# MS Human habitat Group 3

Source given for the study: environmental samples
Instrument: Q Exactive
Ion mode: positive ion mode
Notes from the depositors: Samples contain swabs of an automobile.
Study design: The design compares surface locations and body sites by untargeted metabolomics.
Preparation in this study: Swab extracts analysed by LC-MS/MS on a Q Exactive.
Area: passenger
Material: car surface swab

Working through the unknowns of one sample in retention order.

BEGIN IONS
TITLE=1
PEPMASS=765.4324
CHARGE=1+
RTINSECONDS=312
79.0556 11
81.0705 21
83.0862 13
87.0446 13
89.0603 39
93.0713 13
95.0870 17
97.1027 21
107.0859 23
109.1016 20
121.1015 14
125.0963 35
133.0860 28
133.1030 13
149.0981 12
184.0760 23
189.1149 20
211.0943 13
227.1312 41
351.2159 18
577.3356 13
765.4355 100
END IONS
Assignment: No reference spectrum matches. No formula scored well. By mass alone: 133.0860 C6H13O3+, 109.1016 C8H13+, 107.0859 C8H11+, 89.0603 C4H9O2+, 87.0446 C4H7O2+, 83.0862 C6H11+, 81.0705 C6H9+. Often a marker: 133.0860 (polyethylene glycol unit), 89.0603 (polyethylene glycol unit); isomers are possible.

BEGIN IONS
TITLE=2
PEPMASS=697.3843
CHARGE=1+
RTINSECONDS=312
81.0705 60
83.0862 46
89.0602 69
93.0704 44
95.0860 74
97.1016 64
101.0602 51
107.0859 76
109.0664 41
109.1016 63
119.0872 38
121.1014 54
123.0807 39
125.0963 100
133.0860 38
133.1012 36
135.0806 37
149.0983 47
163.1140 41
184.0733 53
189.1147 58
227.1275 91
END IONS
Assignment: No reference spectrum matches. No formula scored well. By mass alone: 133.1012 C10H13+, 133.0860 C6H13O3+, 109.1016 C8H13+, 107.0859 C8H11+, 101.0602 C5H9O2+, 97.1016 C7H13+, 95.0860 C7H11+, 93.0704 C7H9+, 89.0602 C4H9O2+, 83.0862 C6H11+, 81.0705 C6H9+. Often a marker: 133.0860 (polyethylene glycol unit), 89.0602 (polyethylene glycol unit); isomers are possible.

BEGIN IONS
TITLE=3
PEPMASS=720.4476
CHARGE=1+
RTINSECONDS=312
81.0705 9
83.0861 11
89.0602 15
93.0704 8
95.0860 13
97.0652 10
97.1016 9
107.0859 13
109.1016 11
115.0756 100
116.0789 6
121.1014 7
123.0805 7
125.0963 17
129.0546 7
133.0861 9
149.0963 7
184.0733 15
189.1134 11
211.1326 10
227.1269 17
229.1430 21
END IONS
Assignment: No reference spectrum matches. No formula scored well. By mass alone: 149.0963 C10H13O+, 133.0861 C6H13O3+, 129.0546 C6H9O3+, 115.0756 C6H11O2+, 109.1016 C8H13+, 107.0859 C8H11+, 97.1016 C7H13+, 97.0652 C6H9O+, 95.0860 C7H11+, 93.0704 C7H9+, 89.0602 C4H9O2+, 83.0861 C6H11+, 81.0705 C6H9+. Often a marker: 89.0602 (polyethylene glycol unit); isomers are possible.

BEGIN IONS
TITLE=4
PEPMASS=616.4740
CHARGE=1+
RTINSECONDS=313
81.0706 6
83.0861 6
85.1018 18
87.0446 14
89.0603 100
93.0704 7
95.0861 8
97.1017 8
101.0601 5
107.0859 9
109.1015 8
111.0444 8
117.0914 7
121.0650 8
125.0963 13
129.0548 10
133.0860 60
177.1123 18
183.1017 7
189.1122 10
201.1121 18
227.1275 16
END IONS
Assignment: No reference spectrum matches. No formula scored well. By mass alone: 133.0860 C6H13O3+, 129.0548 C6H9O3+, 121.0650 C8H9O+, 117.0914 C6H13O2+, 111.0444 C6H7O2+, 109.1015 C8H13+, 107.0859 C8H11+, 101.0601 C5H9O2+, 97.1017 C7H13+, 95.0861 C7H11+, 93.0704 C7H9+, 89.0603 C4H9O2+, 87.0446 C4H7O2+, 85.1018 C6H13+, 83.0861 C6H11+, 81.0706 C6H9+. Often a marker: 133.0860 (polyethylene glycol unit), 89.0603 (polyethylene glycol unit); isomers are possible.

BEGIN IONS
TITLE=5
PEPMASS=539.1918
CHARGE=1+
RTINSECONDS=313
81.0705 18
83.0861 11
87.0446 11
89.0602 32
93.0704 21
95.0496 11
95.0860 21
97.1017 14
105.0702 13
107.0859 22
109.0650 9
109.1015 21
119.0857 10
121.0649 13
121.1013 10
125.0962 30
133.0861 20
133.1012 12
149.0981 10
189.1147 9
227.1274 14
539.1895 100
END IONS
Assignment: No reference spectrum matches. Tentative formulas, best first: C29H31O10+ 0.79. Top candidate: [M+H]+ of C29H30O10. Under C29H31O10+: main product ions: 227.1274 C12H19O4+, 133.1012 C10H13+, 133.0861 C6H13O3+, 121.0649 C8H9O+, 119.0857 C9H11+, 109.1015 C8H13+, 109.0650 C7H9O+, 107.0859 C8H11+, 105.0702 C8H9+, 97.1017 C7H13+, 95.0860 C7H11+, 95.0496 C6H7O+, 93.0704 C7H9+, 89.0602 C4H9O2+, 87.0446 C4H7O2+, 83.0861 C6H11+, 81.0705 C6H9+.

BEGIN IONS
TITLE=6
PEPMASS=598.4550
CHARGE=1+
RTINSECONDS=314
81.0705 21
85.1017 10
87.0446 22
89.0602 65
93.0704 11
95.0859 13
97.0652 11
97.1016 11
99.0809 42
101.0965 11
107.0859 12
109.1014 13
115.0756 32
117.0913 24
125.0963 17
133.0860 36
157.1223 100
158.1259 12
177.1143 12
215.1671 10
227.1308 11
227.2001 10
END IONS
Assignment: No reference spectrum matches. No formula scored well. By mass alone: 157.1223 C9H17O2+, 133.0860 C6H13O3+, 117.0913 C6H13O2+, 115.0756 C6H11O2+, 109.1014 C8H13+, 107.0859 C8H11+, 101.0965 C6H13O+, 99.0809 C6H11O+, 97.1016 C7H13+, 97.0652 C6H9O+, 95.0859 C7H11+, 93.0704 C7H9+, 89.0602 C4H9O2+, 87.0446 C4H7O2+, 85.1017 C6H13+, 81.0705 C6H9+. Often a marker: 133.0860 (polyethylene glycol unit), 89.0602 (polyethylene glycol unit); isomers are possible.

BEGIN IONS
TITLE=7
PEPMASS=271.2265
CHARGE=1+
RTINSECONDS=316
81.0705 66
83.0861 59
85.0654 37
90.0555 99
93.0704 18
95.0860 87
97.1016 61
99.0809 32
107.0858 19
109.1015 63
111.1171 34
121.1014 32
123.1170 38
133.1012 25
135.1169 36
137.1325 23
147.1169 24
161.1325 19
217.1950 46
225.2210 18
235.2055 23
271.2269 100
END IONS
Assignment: C16H31O3+; most likely C16H30O3 as [M+H]+. No structure assigned. Estimated probability 0.87.
Fragment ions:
271.2269 = C16H31O3+ (precursor)
235.2055 = C16H27O+ (loss of 2 H2O)
225.2210 = C15H29O+ (loss of CH2O2)
217.1950 = C16H25+ (loss of 3 H2O)
147.1169 = C11H15+
137.1325 = C10H17+
135.1169 = C10H15+
133.1012 = C10H13+
123.1170 = C9H15+
111.1171 = C8H15+
109.1015 = C8H13+
107.0858 = C8H11+
99.0809 = C6H11O+
97.1016 = C7H13+
95.0860 = C7H11+
93.0704 = C7H9+
85.0654 = C5H9O+
83.0861 = C6H11+
81.0705 = C6H9+

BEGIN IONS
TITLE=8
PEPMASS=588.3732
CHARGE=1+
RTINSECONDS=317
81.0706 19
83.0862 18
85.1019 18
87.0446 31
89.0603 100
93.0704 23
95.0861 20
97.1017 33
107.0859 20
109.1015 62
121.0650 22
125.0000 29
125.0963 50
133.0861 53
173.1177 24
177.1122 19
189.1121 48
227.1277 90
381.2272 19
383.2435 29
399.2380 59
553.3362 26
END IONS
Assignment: Best ion formula, uncertain: C30H54NO10+.
Fragment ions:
553.3362 = C30H49O9+ (loss of H2O + NH3)
399.2380 = C21H35O7+
383.2435 = C21H35O6+
381.2272 = C21H33O6+
227.1277 = C12H19O4+
189.1121 = C9H17O4+
177.1122 = C8H17O4+
173.1177 = C9H17O3+
133.0861 = C6H13O3+
121.0650 = C8H9O+
109.1015 = C8H13+
107.0859 = C8H11+
97.1017 = C7H13+
95.0861 = C7H11+
93.0704 = C7H9+
89.0603 = C4H9O2+
87.0446 = C4H7O2+
85.1019 = C6H13+
83.0862 = C6H11+
81.0706 = C6H9+

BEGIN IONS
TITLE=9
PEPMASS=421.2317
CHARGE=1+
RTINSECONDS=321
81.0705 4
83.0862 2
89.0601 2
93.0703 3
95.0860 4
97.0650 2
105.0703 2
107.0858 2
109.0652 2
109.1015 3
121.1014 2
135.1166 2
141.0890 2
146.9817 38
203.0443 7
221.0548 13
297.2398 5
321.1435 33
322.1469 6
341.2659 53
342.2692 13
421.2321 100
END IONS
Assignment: [M+Na]+ of C18H39O7P, probably Tri(butoxyethyl)phosphate, CCCCOCCOP(=O)(OCCOCCCC)OCCOCCCC. Estimated probability 0.85.
Possible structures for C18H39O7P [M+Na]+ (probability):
Tri(butoxyethyl)phosphate, CCCCOCCOP(=O)(OCCOCCCC)OCCOCCCC: 0.85
something else: 0.15
Fragment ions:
421.2321 = C18H39NaO7P+ (precursor)
341.2659 = C18H38NaO4+ (loss of HPO3)
321.1435 = C12H27NaO6P+
297.2398 = C16H34NaO3+
221.0548 = C6H15NaO5P+
203.0443 = C6H13NaO4P+
146.9817 = C2H5NaO4P+
109.1015 = C8H13+
95.0860 = C7H11+
93.0703 = C7H9+
81.0705 = C6H9+

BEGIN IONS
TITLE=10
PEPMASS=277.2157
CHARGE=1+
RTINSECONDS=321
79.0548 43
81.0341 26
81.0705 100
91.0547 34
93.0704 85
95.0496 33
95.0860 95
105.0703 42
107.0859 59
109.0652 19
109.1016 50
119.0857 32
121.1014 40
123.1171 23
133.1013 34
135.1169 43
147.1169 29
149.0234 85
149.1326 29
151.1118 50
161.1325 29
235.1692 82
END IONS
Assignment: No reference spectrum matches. No formula scored well. Precursor loses C3H6 to 235.1692. By mass alone: 161.1325 C12H17+, 151.1118 C10H15O+, 149.1326 C11H17+, 147.1169 C11H15+, 135.1169 C10H15+, 133.1013 C10H13+, 123.1171 C9H15+, 119.0857 C9H11+, 109.1016 C8H13+, 109.0652 C7H9O+, 107.0859 C8H11+, 105.0703 C8H9+, 95.0860 C7H11+, 95.0496 C6H7O+, 93.0704 C7H9+, 91.0547 C7H7+, 81.0705 C6H9+, 81.0341 C5H5O+, 79.0548 C6H7+. Often a marker: 91.0547 (benzyl or tropylium); isomers are possible.

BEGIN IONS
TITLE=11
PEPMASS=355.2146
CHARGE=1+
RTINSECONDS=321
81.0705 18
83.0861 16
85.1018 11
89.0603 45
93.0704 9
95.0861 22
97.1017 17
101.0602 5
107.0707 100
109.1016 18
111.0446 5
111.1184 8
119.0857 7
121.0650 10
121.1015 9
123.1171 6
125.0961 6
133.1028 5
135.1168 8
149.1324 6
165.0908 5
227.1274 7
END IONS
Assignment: Tentatively 2-(2-dodecoxyethoxy)ethyl hydrogen sulfate, CCCCCCCCCCCCOCCOCCOS(=O)(=O)O or a related isomer (C16H34O6S, [M+H]+). Estimated probability 0.53.
Possible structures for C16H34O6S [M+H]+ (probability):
2-(2-dodecoxyethoxy)ethyl hydrogen sulfate, CCCCCCCCCCCCOCCOCCOS(=O)(=O)O: 0.53
something else: 0.47
Fragment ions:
165.0908 = C10H13O2+
149.1324 = C11H17+
135.1168 = C10H15+
123.1171 = C9H15+
121.0650 = C8H9O+
119.0857 = C9H11+
111.0446 = C6H7O2+
109.1016 = C8H13+
107.0707 = C4H11O3+
101.0602 = C5H9O2+
97.1017 = C7H13+
95.0861 = C7H11+
93.0704 = C7H9+
89.0603 = C4H9O2+
85.1018 = C6H13+
83.0861 = C6H11+
81.0705 = C6H9+

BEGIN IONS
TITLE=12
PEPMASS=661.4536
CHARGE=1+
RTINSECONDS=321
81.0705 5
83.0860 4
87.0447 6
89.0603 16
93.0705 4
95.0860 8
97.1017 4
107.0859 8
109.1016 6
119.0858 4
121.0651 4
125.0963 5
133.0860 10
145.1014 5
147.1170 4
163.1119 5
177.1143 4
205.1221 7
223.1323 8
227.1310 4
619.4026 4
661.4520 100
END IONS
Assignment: C35H65O11+; most likely C35H64O11 as [M+H]+. No structure assigned. A better scan would help confirm this. Estimated probability 0.75.
Possible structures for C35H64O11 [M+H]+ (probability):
CCCCCCCCCc1ccc(OCCOCCOCCOCCOCCOCCOCCOCCOCCOCCO)cc1: 0.20
CC(C)C(C)CC(C)(C)c1ccc(OCCOCCOCCOCCOCCOCCOCCOCCOCCOCCO)cc1: 0.05
CCCCCCC(C)(C)c1ccc(OCCOCCOCCOCCOCCOCCOCCOCCOCCOCCO)cc1: 0.03
something else: 0.72
Fragment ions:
661.4520 = C35H65O11+ (precursor)
205.1221 = C13H17O2+
163.1119 = C11H15O+
147.1170 = C11H15+
145.1014 = C11H13+
133.0860 = C6H13O3+
121.0651 = C8H9O+
119.0858 = C9H11+
109.1016 = C8H13+
107.0859 = C8H11+
97.1017 = C7H13+
95.0860 = C7H11+
93.0705 = C7H9+
89.0603 = C4H9O2+
87.0447 = C4H7O2+
83.0860 = C6H11+
81.0705 = C6H9+

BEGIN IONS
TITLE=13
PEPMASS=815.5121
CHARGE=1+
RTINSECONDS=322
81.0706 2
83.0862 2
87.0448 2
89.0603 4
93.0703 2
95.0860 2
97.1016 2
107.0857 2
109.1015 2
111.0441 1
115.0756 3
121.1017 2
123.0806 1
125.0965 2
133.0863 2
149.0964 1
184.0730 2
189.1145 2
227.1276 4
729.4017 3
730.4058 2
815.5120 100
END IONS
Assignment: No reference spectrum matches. No formula scored well. By mass alone: 149.0964 C10H13O+, 133.0863 C6H13O3+, 115.0756 C6H11O2+, 111.0441 C6H7O2+, 109.1015 C8H13+, 107.0857 C8H11+, 97.1016 C7H13+, 95.0860 C7H11+, 93.0703 C7H9+, 89.0603 C4H9O2+, 87.0448 C4H7O2+, 83.0862 C6H11+, 81.0706 C6H9+. Often a marker: 133.0863 (polyethylene glycol unit), 89.0603 (polyethylene glycol unit); isomers are possible.

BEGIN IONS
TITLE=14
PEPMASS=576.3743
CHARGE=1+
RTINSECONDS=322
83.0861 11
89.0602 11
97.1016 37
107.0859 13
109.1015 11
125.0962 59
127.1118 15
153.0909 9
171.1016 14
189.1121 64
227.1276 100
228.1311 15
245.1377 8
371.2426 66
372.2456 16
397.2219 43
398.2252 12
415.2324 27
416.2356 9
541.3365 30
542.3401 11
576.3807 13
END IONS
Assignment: Best ion formula, uncertain: C29H54NO10+.
Fragment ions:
576.3807 = C29H54NO10+ (precursor)
541.3365 = C29H49O9+ (loss of H2O + NH3)
415.2324 = C21H35O8+
371.2426 = C20H35O6+
227.1276 = C12H19O4+
189.1121 = C9H17O4+
171.1016 = C9H15O3+
153.0909 = C9H13O2+
127.1118 = C8H15O+
109.1015 = C8H13+
107.0859 = C8H11+
97.1016 = C7H13+
89.0602 = C4H9O2+
83.0861 = C6H11+

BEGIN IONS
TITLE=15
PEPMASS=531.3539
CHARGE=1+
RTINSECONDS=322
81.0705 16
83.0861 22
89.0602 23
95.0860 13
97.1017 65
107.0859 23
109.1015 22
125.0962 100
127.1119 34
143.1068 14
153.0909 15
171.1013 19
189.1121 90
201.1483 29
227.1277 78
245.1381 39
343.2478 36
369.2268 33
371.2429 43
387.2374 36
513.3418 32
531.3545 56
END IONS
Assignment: Best ion formula, uncertain: C28H51O9+.
Fragment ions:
531.3545 = C28H51O9+ (precursor)
513.3418 = C28H49O8+ (loss of H2O)
387.2374 = C20H35O7+
371.2429 = C20H35O6+
369.2268 = C20H33O6+
343.2478 = C19H35O5+
245.1381 = C12H21O5+
227.1277 = C12H19O4+
201.1483 = C11H21O3+
189.1121 = C9H17O4+
171.1013 = C9H15O3+
153.0909 = C9H13O2+
143.1068 = C8H15O2+
127.1119 = C8H15O+
109.1015 = C8H13+
107.0859 = C8H11+
97.1017 = C7H13+
95.0860 = C7H11+
89.0602 = C4H9O2+
83.0861 = C6H11+
81.0705 = C6H9+

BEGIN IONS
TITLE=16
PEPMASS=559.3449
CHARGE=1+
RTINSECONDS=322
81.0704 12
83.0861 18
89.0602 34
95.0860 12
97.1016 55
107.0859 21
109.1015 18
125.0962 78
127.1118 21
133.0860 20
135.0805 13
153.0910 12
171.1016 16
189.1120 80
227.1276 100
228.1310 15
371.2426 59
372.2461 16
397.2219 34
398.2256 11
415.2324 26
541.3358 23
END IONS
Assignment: Best ion formula, uncertain: C29H51O10+.
Fragment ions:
415.2324 = C21H35O8+
397.2219 = C21H33O7+
371.2426 = C20H35O6+
227.1276 = C12H19O4+
189.1120 = C9H17O4+
171.1016 = C9H15O3+
153.0910 = C9H13O2+
133.0860 = C6H13O3+
127.1118 = C8H15O+
109.1015 = C8H13+
107.0859 = C8H11+
97.1016 = C7H13+
95.0860 = C7H11+
89.0602 = C4H9O2+
83.0861 = C6H11+
81.0704 = C6H9+

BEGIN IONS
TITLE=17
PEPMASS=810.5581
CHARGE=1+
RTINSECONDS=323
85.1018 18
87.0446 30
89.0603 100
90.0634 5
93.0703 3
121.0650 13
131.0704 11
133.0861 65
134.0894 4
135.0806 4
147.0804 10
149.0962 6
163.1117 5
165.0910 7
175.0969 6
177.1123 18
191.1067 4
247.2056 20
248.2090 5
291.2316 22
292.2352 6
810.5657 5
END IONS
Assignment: Tentatively CCCCCCCCCc1ccc(OCCOCCOCCOCCOCCOCCOCCOCCOCCOCCOCCOCCOCCO)cc1 or a related isomer (C41H76O14, [M+NH4]+). Estimated probability 0.52.
Possible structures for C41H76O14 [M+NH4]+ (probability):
CCCCCCCCCc1ccc(OCCOCCOCCOCCOCCOCCOCCOCCOCCOCCOCCOCCOCCO)cc1: 0.23
CCCCCCC(C)(C)c1ccc(OCCOCCOCCOCCOCCOCCOCCOCCOCCOCCOCCOCCOCCO)cc1: 0.05
CCC(C)CCC(CC)c1ccc(OCCOCCOCCOCCOCCOCCOCCOCCOCCOCCOCCOCCOCCO)cc1: 0.05
CCCCCC(C)(CC)c1ccc(OCCOCCOCCOCCOCCOCCOCCOCCOCCOCCOCCOCCOCCO)cc1: 0.03
something else: 0.64
Fragment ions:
810.5657 = C41H80NO14+ (precursor)
291.2316 = C19H31O2+
247.2056 = C17H27O+
177.1123 = C8H17O4+
175.0969 = C8H15O4+
165.0910 = C10H13O2+
163.1117 = C11H15O+
149.0962 = C10H13O+
147.0804 = C10H11O+
133.0861 = C6H13O3+
131.0704 = C6H11O3+
121.0650 = C8H9O+
89.0603 = C4H9O2+
87.0446 = C4H7O2+
85.1018 = C6H13+

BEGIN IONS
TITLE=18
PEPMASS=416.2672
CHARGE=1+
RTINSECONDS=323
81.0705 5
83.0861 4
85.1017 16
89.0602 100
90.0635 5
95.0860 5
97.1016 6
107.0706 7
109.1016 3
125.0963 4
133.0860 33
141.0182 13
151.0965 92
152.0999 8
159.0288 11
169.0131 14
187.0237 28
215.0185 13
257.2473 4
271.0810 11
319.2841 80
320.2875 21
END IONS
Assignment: Tentatively 2-[2-(2-dodecoxyethoxy)ethoxy]ethyl hydrogen sulfate, CCCCCCCCCCCCOCCOCCOCCOS(=O)(=O)O or a related isomer (C18H38O7S, [M+NH4]+). Estimated probability 0.60.
Possible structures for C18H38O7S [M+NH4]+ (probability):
2-[2-(2-dodecoxyethoxy)ethoxy]ethyl hydrogen sulfate, CCCCCCCCCCCCOCCOCCOCCOS(=O)(=O)O: 0.60
something else: 0.40
Fragment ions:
319.2841 = C18H39O4+ (loss of H3NO3S)
257.2473 = C16H33O2+
159.0288 = C6H7O5+
151.0965 = C6H15O4+
141.0182 = C6H5O4+
133.0860 = C6H13O3+
107.0706 = C4H11O3+
97.1016 = C7H13+
95.0860 = C7H11+
89.0602 = C4H9O2+
85.1017 = C6H13+
83.0861 = C6H11+
81.0705 = C6H9+

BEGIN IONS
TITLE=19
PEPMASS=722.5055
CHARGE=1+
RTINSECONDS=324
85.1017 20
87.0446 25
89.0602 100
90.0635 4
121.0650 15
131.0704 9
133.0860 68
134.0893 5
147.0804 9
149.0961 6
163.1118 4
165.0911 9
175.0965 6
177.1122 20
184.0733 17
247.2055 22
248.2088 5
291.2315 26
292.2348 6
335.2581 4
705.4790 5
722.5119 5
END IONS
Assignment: Tentatively CCCCCCCCCc1ccc(OCCOCCOCCOCCOCCOCCOCCOCCOCCOCCOCCO)cc1 or a related isomer (C37H68O12, [M+NH4]+). Likely class: Phenol ethers. Estimated probability 0.52.
Possible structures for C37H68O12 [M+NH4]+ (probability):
CCCCCCCCCc1ccc(OCCOCCOCCOCCOCCOCCOCCOCCOCCOCCOCCO)cc1: 0.34
CCCCCCC(C)(C)c1ccc(OCCOCCOCCOCCOCCOCCOCCOCCOCCOCCOCCO)cc1: 0.09
CCC(C)CCC(CC)c1ccc(OCCOCCOCCOCCOCCOCCOCCOCCOCCOCCOCCO)cc1: 0.04
something else: 0.53
Fragment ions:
722.5119 = C37H72NO12+ (precursor)
705.4790 = C37H69O12+ (loss of NH3)
335.2581 = C21H35O3+
291.2315 = C19H31O2+
247.2055 = C17H27O+
184.0733 = C9H12O4+•
177.1122 = C8H17O4+
175.0965 = C8H15O4+
165.0911 = C10H13O2+
163.1118 = C11H15O+
149.0961 = C10H13O+
147.0804 = C10H11O+
133.0860 = C6H13O3+
131.0704 = C6H11O3+
121.0650 = C8H9O+
89.0602 = C4H9O2+
87.0446 = C4H7O2+
85.1017 = C6H13+

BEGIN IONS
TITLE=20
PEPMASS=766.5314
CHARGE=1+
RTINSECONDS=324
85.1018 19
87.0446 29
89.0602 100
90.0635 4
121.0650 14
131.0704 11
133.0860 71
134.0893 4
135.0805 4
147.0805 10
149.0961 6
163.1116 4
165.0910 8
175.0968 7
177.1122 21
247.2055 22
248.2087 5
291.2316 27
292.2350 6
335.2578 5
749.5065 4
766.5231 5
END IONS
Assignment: Tentatively CCCCCCCCCc1ccc(OCCOCCOCCOCCOCCOCCOCCOCCOCCOCCOCCOCCO)cc1 or a related isomer (C39H72O13, [M+NH4]+). Estimated probability 0.52.
Possible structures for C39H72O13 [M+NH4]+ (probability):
CCCCCCCCCc1ccc(OCCOCCOCCOCCOCCOCCOCCOCCOCCOCCOCCOCCO)cc1: 0.33
CCCCCCC(C)(C)c1ccc(OCCOCCOCCOCCOCCOCCOCCOCCOCCOCCOCCOCCO)cc1: 0.04
something else: 0.63
Fragment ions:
749.5065 = C39H73O13+ (loss of NH3)
335.2578 = C21H35O3+
291.2316 = C19H31O2+
247.2055 = C17H27O+
177.1122 = C8H17O4+
175.0968 = C8H15O4+
165.0910 = C10H13O2+
163.1116 = C11H15O+
149.0961 = C10H13O+
147.0805 = C10H11O+
133.0860 = C6H13O3+
131.0704 = C6H11O3+
121.0650 = C8H9O+
89.0602 = C4H9O2+
87.0446 = C4H7O2+
85.1018 = C6H13+

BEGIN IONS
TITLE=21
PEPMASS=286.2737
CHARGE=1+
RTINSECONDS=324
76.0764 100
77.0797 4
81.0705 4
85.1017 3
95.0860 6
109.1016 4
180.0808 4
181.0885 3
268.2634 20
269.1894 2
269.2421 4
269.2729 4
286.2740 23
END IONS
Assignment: Tentatively N-(2-hydroxypropyl)tetradecanamide, CCCCCCCCCCCCCC(=O)NCC(C)O or a related isomer (C17H35NO2, [M+H]+). Estimated probability 0.63.
Possible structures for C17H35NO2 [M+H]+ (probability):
N-(2-hydroxypropyl)tetradecanamide, CCCCCCCCCCCCCC(=O)NCC(C)O: 0.63
something else: 0.37
Fragment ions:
286.2740 = C17H36NO2+ (precursor)
268.2634 = C17H34NO+ (loss of H2O)
95.0860 = C7H11+
76.0764 = C3H10NO+

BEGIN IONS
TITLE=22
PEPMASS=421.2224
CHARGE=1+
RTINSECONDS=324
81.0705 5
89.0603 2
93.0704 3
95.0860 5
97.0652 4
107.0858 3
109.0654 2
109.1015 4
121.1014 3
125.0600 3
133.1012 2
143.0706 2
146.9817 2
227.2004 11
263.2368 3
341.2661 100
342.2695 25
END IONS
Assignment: Tentatively 2-[2-(2-dodecoxyethoxy)ethoxy]ethyl hydrogen sulfate, CCCCCCCCCCCCOCCOCCOCCOS(=O)(=O)O or a related isomer (C18H38O7S, [M+Na]+). Estimated probability 0.55.
Possible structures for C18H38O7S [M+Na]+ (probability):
2-[2-(2-dodecoxyethoxy)ethoxy]ethyl hydrogen sulfate, CCCCCCCCCCCCOCCOCCOCCOS(=O)(=O)O: 0.55
something else: 0.45
Fragment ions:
341.2661 = C18H38NaO4+ (loss of SO3)
227.2004 = C14H27O2+
109.1015 = C8H13+
95.0860 = C7H11+
81.0705 = C6H9+
